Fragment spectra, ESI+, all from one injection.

dict(spectrum="S1", precursorMz=184.1695, mzs=np.array([72.044, 128.107, 184.170]), intensities=np.array([12, 100, 40]), annotation=["C3H6NO+ (loss of C8H16)", "C7H14NO+ (loss of C4H8)", "C11H22NO+ (precursor)"])
Ion formula C11H22NO+; adduct and structure open. Estimated probability 0.99.

dict(spectrum="S2", precursorMz=184.1695, mzs=np.array([72.044, 128.107, 184.170]), intensities=np.array([13, 100, 39]), annotation=["C3H6NO+ (loss of C8H16)", "C7H14NO+ (loss of C4H8)", "C11H22NO+ (precursor)"])
Ion formula C11H22NO+; adduct and structure open. Estimated probability 0.99.

dict(spectrum="S3", precursorMz=216.1019, mzs=np.array([130.065, 158.060, 216.102]), intensities=np.array([12, 76, 100]), annotation=["C9H8N+ (loss of C4H6O2)", "C10H8NO+ (loss of C3H6O)", "C13H14NO2+ (precursor)"])
Ion C13H14NO2+, likely [M+H]+ of C13H13NO2; structure open. Estimated probability 0.98.

dict(spectrum="S4", precursorMz=184.1695, mzs=np.array([102.091, 184.170]), intensities=np.array([100, 68]), annotation=["C5H12NO+ (loss of C6H10)", "C11H22NO+ (precursor)"])
Ion C11H22NO+, likely [M+H]+ of C11H21NO; structure open. Estimated probability 0.85.

dict(spectrum="S5", precursorMz=302.1962, mzs=np.array([145.050, 202.107, 302.196]), intensities=np.array([51, 52, 100]), annotation=["C6H9O4+ (loss of C9H19NO)", "C9H16NO4+ (loss of C6H12O)", "C15H28NO5+ (precursor)"])
[M+H]+ of C15H27NO5; best candidate, uncertain: CC1(C)CC(O)CC(C)(C)N1CCOC(=O)CCC(=O)O. A better scan would help confirm this. Estimated probability 0.65.
Ranked candidates for C15H27NO5 [M+H]+: CC1(C)CC(O)CC(C)(C)N1CCOC(=O)CCC(=O)O, p=0.65; not listed, p=0.35

dict(spectrum="S6", precursorMz=279.1338, mzs=np.array([116.071, 136.076, 279.134]), intensities=np.array([61, 52, 100]), annotation=["C5H10NO2+ (loss of C9H9NO2)", "C8H10NO+ (loss of C6H9NO3)", "C14H19N2O4+ (precursor)"])
Ion C14H19N2O4+, likely [M+H]+ of C14H18N2O4; structure open. Likely class: Carboxylic acids and derivatives. Estimated probability 0.91.
Ranked candidates for C14H18N2O4 [M+H]+: tyrosyl-proline, NC(Cc1ccc(O)cc1)C(=O)N1CCCC1C(=O)O, p=0.19; not listed, p=0.81

dict(spectrum="S7", precursorMz=140.1434, mzs=np.array([43.018, 58.065, 140.143]), intensities=np.array([30, 100, 31]), annotation=["", "C3H8N+ (loss of C6H10)", "C9H18N+ (precursor)"])
Ion formula C9H18N+; adduct and structure open. Estimated probability 1.00.
Ranked candidates for C9H18N [M]+: 4-ethylidene-1,1-dimethylpiperidin-1-ium, CC=C1CC[N+](C)(C)CC1, p=0.05; 1,1,4-trimethyl-2,3,6,7-tetrahydroazepin-1-ium, CC1=CCC[N+](C)(C)CC1, p=0.04; 1,1,3,5-tetramethyl-3,6-dihydro-2H-pyridin-1-ium, CC1=CC(C)C[N+](C)(C)C1, p=0.04; CCC1=CCC[N+](C)(C)C1 (in silico), p=0.04; not listed, p=0.83

dict(spectrum="S8", precursorMz=231.1703, mzs=np.array([72.081, 86.096, 132.102, 185.165, 231.170]), intensities=np.array([88, 100, 8, 5, 70]), annotation=["C4H10N+ (loss of C7H13NO3)", "C5H12N+ (loss of C6H11NO3)", "C6H14NO2+ (loss of C5H9NO)", "C10H21N2O+ (loss of CH2O2)", "C11H23N2O3+ (precursor)"])
Tentatively ValylIsoleucine, CCC(C)C(NC(=O)C(N)C(C)C)C(=O)O or a related isomer (C11H22N2O3, [M+H]+). Likely class: Carboxylic acids and derivatives. Estimated probability 0.55.

dict(spectrum="S9", precursorMz=184.1695, mzs=np.array([72.044, 128.107, 184.170]), intensities=np.array([11, 100, 43]), annotation=["C3H6NO+ (loss of C8H16)", "C7H14NO+ (loss of C4H8)", "C11H22NO+ (precursor)"])
Ion formula C11H22NO+; adduct and structure open. Estimated probability 0.99.

dict(spectrum="S10", precursorMz=384.1148, mzs=np.array([234.062, 252.073, 384.115]), intensities=np.array([6, 98, 100]), annotation=["C9H8N5O3+ (loss of C5H10O5)", "C9H10N5O4+ (loss of C5H8O4)", "C14H18N5O8+ (precursor)"])
[M+H]+ of C14H17N5O8; best candidate, uncertain: S-N6-succinyladenosine, O=C(O)CC(Nc1ncnc2c1ncn2C1OC(CO)C(O)C1O)C(=O)O. Estimated probability 0.65.
Ranked candidates for C14H17N5O8 [M+H]+: S-N6-succinyladenosine, O=C(O)CC(Nc1ncnc2c1ncn2C1OC(CO)C(O)C1O)C(=O)O, p=0.65; not listed, p=0.35

dict(spectrum="S11", precursorMz=114.0913, mzs=np.array([69.070, 79.054, 114.091]), intensities=np.array([5, 5, 100]), annotation=["C5H9+ (loss of CH3NO)", "C6H7+ (loss of H2O + NH3)", "C6H12NO+ (precursor)"])
Ion formula C6H12NO+; adduct and structure open. Estimated probability 1.00.

dict(spectrum="S12", precursorMz=270.1924, mzs=np.array([183.149, 211.144, 270.193]), intensities=np.array([44, 55, 100]), annotation=["C10H19N2O+ (loss of C2H5N3O)", "C11H19N2O2+ (loss of CH5N3)", "C12H24N5O2+ (precursor)"])
Best ion formula, uncertain: C12H24N5O2+. Likely class: Carboxylic acids and derivatives. Estimated probability 0.72.
Ranked candidates for C12H23N5O2 [M+H]+: cyclo(L-Leu-Arg), CC(C)CC1NC(=O)C(CCCNC(=N)N)NC1=O, p=0.18; not listed, p=0.82

dict(spectrum="S13", precursorMz=114.0913, mzs=np.array([69.070, 79.054, 114.091]), intensities=np.array([5, 5, 100]), annotation=["C5H9+ (loss of CH3NO)", "C6H7+ (loss of H2O + NH3)", "C6H12NO+ (precursor)"])
Ion formula C6H12NO+; adduct and structure open. Estimated probability 1.00.

dict(spectrum="S14", precursorMz=140.1434, mzs=np.array([43.018, 58.065, 140.143]), intensities=np.array([28, 83, 100]), annotation=["", "C3H8N+ (loss of C6H10)", "C9H18N+ (precursor)"])
Ion formula C9H18N+; adduct and structure open. Estimated probability 1.00.
Ranked candidates for C9H18N [M]+: 4-ethylidene-1,1-dimethylpiperidin-1-ium, CC=C1CC[N+](C)(C)CC1, p=0.05; 1,1,4-trimethyl-2,3,6,7-tetrahydroazepin-1-ium, CC1=CCC[N+](C)(C)CC1, p=0.04; 1,1,3,5-tetramethyl-3,6-dihydro-2H-pyridin-1-ium, CC1=CC(C)C[N+](C)(C)C1, p=0.04; CCC1=CCC[N+](C)(C)C1 (in silico), p=0.04; not listed, p=0.83

dict(spectrum="S15", precursorMz=184.1695, mzs=np.array([84.081, 102.091, 184.170]), intensities=np.array([7, 100, 14]), annotation=["C5H10N+ (loss of C6H12O)", "C5H12NO+ (loss of C6H10)", "C11H22NO+ (precursor)"])
Ion C11H22NO+, likely [M+H]+ of C11H21NO; structure open. Estimated probability 0.85.

dict(spectrum="S16", precursorMz=239.1390, mzs=np.array([179.118, 221.128, 239.139]), intensities=np.array([9, 16, 100]), annotation=["C10H15N2O+ (loss of C2H4O2)", "C12H17N2O2+ (loss of H2O)", "C12H19N2O3+ (precursor)"])
Ion formula C12H19N2O3+; adduct and structure open. Estimated probability 0.99.

dict(spectrum="S17", precursorMz=205.0971, mzs=np.array([118.065, 146.060, 188.071]), intensities=np.array([42, 92, 100]), annotation=["C8H8N+ (piece *c1c[nH]c2ccccc12)", "C9H8NO+ (loss of C2H5NO)", "C11H10NO2+ (loss of NH3)"])
Likely Tryptophan, NC(Cc1c[nH]c2ccccc12)C(=O)O (C11H12N2O2, [M+H]+). Likely class: Indoles and derivatives. Estimated probability 0.82.
Ranked candidates for C11H12N2O2 [M+H]+: Tryptophan, NC(Cc1c[nH]c2ccccc12)C(=O)O, p=0.82; not listed, p=0.18

dict(spectrum="S18", precursorMz=316.2117, mzs=np.array([85.065, 99.044, 115.039, 159.065, 216.123, 316.212]), intensities=np.array([18, 23, 21, 32, 43, 100]), annotation=["C5H9O+", "C5H7O2+", "C5H7O3+", "C7H11O4+ (loss of C9H19NO)", "C10H18NO4+ (loss of C6H12O)", "C16H30NO5+ (precursor)"])
[M+H]+ of C16H29NO5; best candidate, uncertain: COC(=O)CCC(=O)OCCN1C(C)(C)CC(O)CC1(C)C. Estimated probability 0.52.
Ranked candidates for C16H29NO5 [M+H]+: COC(=O)CCC(=O)OCCN1C(C)(C)CC(O)CC1(C)C, p=0.52; COC(=O)CCC(=O)OCCN1C(C)(C)CCC(O)C1(C)C, p=0.09; C=C(CC(=O)OC)OOCCN1C(C)(C)CC(O)CC1(C)C, p=0.06; not listed, p=0.33

dict(spectrum="S19", precursorMz=231.1702, mzs=np.array([69.070, 72.081, 86.096]), intensities=np.array([12, 14, 100]), annotation=["C5H9+ (loss of C6H14N2O3)", "C4H10N+ (loss of C7H13NO3)", "C5H12N+ (loss of C6H11NO3)"])
Tentatively H-Ile-Val-OH, CCC(C)C(N)C(=O)NC(C(=O)O)C(C)C or a related isomer (C11H22N2O3, [M+H]+). Estimated probability 0.52.
Ranked candidates for C11H22N2O3 [M+H]+: H-Ile-Val-OH, CCC(C)C(N)C(=O)NC(C(=O)O)C(C)C, p=0.52; Leucylvaline, CC(C)CC(N)C(=O)NC(C(=O)O)C(C)C, p=0.06; not listed, p=0.42

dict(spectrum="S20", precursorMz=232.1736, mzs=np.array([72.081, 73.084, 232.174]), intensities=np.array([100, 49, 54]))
Tentatively ValylIsoleucine, CCC(C)C(NC(=O)C(N)C(C)C)C(=O)O or a related isomer (C11H22N2O3, [M+H]+). Likely class: Carboxylic acids and derivatives. The selected precursor is its M+1 isotope peak. Estimated probability 0.51.

dict(spectrum="S21", precursorMz=279.1338, mzs=np.array([70.065, 116.071, 136.076, 279.134]), intensities=np.array([12, 83, 73, 100]), annotation=["C4H8N+", "C5H10NO2+ (loss of C9H9NO2)", "C8H10NO+ (loss of C6H9NO3)", "C14H19N2O4+ (precursor)"])
[M+H]+ of C14H18N2O4; probably tyrosyl-proline, NC(Cc1ccc(O)cc1)C(=O)N1CCCC1C(=O)O or a near isomer. Likely class: Carboxylic acids and derivatives. Estimated probability 0.79.
Ranked candidates for C14H18N2O4 [M+H]+: tyrosyl-proline, NC(Cc1ccc(O)cc1)C(=O)N1CCCC1C(=O)O, p=0.79; not listed, p=0.21

dict(spectrum="S22", precursorMz=209.1284, mzs=np.array([149.107, 191.118, 209.129]), intensities=np.array([6, 13, 100]), annotation=["C9H13N2+ (loss of C2H4O2)", "C11H15N2O+ (loss of H2O)", "C11H17N2O2+ (precursor)"])
Ion formula C11H17N2O2+; adduct and structure open. Estimated probability 1.00.

dict(spectrum="S23", precursorMz=184.1695, mzs=np.array([84.081, 102.091, 184.170]), intensities=np.array([8, 100, 19]), annotation=["C5H10N+ (loss of C6H12O)", "C5H12NO+ (loss of C6H10)", "C11H22NO+ (precursor)"])
Ion C11H22NO+, likely [M+H]+ of C11H21NO; structure open. Estimated probability 0.85.

dict(spectrum="S24", precursorMz=184.1695, mzs=np.array([84.081, 102.091, 184.170]), intensities=np.array([7, 100, 22]), annotation=["C5H10N+ (loss of C6H12O)", "C5H12NO+ (loss of C6H10)", "C11H22NO+ (precursor)"])
Ion C11H22NO+, likely [M+H]+ of C11H21NO; structure open. Estimated probability 0.85.

dict(spectrum="S25", precursorMz=229.1546, mzs=np.array([86.096, 116.071, 229.155]), intensities=np.array([53, 100, 74]), annotation=["C5H12N+ (loss of C6H9NO3)", "C5H10NO2+ (loss of C6H11NO)", "C11H21N2O3+ (precursor)"])
Ion C11H21N2O3+, likely [M+H]+ of C11H20N2O3; structure open. Likely class: Carboxylic acids and derivatives. Estimated probability 0.99.
Ranked candidates for C11H20N2O3 [M+H]+: H-Ile-Pro-OH, CCC(C)C(N)C(=O)N1CCCC1C(=O)O, p=0.29; Leucylproline, CC(C)CC(N)C(=O)N1CCCC1C(=O)O, p=0.17; not listed, p=0.54

dict(spectrum="S26", precursorMz=205.0971, mzs=np.array([146.060, 188.071, 205.098]), intensities=np.array([31, 100, 18]), annotation=["C9H8NO+ (loss of C2H5NO)", "C11H10NO2+ (loss of NH3)", "C11H13N2O2+ (precursor)"])
Likely Tryptophan, NC(Cc1c[nH]c2ccccc12)C(=O)O (C11H12N2O2, [M+H]+). Estimated probability 0.81.
Ranked candidates for C11H12N2O2 [M+H]+: Tryptophan, NC(Cc1c[nH]c2ccccc12)C(=O)O, p=0.81; 2-(1H-indol-3-ylmethylamino)acetic acid, O=C(O)CNCc1c[nH]c2ccccc12, p=0.03; not listed, p=0.16

dict(spectrum="S27", precursorMz=216.1018, mzs=np.array([130.065, 158.060, 216.102]), intensities=np.array([10, 76, 100]), annotation=["C9H8N+ (loss of C4H6O2)", "C10H8NO+ (loss of C3H6O)", "C13H14NO2+ (precursor)"])
Ion C13H14NO2+, likely [M+H]+ of C13H13NO2; structure open. Estimated probability 0.98.

dict(spectrum="S28", precursorMz=114.0913, mzs=np.array([72.081, 79.054, 114.091]), intensities=np.array([4, 1, 100]), annotation=["C4H10N+ (loss of C2H2O)", "C6H7+ (loss of H2O + NH3)", "C6H12NO+ (precursor)"])
Ion C6H12NO+, likely [M+H]+ of C6H11NO; structure open. A better scan would help confirm this. Estimated probability 0.85.
Ranked candidates for C6H11NO [M+H]+: 1-(1-amino-2-methylcyclopropyl)ethanone, CC(=O)C1(N)CC1C, p=0.20; Caprolactam, OC1=NCCCCC1, p=0.07; 1-(2,3-dimethylaziridin-1-yl)ethanone, CC(=O)N1C(C)C1C, p=0.03; not listed, p=0.70

dict(spectrum="S29", precursorMz=231.1702, mzs=np.array([72.081, 86.096, 231.170]), intensities=np.array([100, 61, 58]), annotation=["C4H10N+ (loss of C7H13NO3)", "C5H12N+ (loss of C6H11NO3)", "C11H23N2O3+ (precursor)"])
Tentatively ValylIsoleucine, CCC(C)C(NC(=O)C(N)C(C)C)C(=O)O or a related isomer (C11H22N2O3, [M+H]+). Estimated probability 0.55.

dict(spectrum="S30", precursorMz=140.1434, mzs=np.array([43.018, 58.065, 140.143]), intensities=np.array([6, 100, 26]), annotation=["", "C3H8N+ (loss of C6H10)", "C9H18N+ (precursor)"])
Ion formula C9H18N+; adduct and structure open. Estimated probability 1.00.
Ranked candidates for C9H18N [M]+: 4-ethylidene-1,1-dimethylpiperidin-1-ium, CC=C1CC[N+](C)(C)CC1, p=0.05; 1,1,4-trimethyl-2,3,6,7-tetrahydroazepin-1-ium, CC1=CCC[N+](C)(C)CC1, p=0.04; 1,1,3,5-tetramethyl-3,6-dihydro-2H-pyridin-1-ium, CC1=CC(C)C[N+](C)(C)C1, p=0.04; CCC1=CCC[N+](C)(C)C1 (in silico), p=0.04; not listed, p=0.83
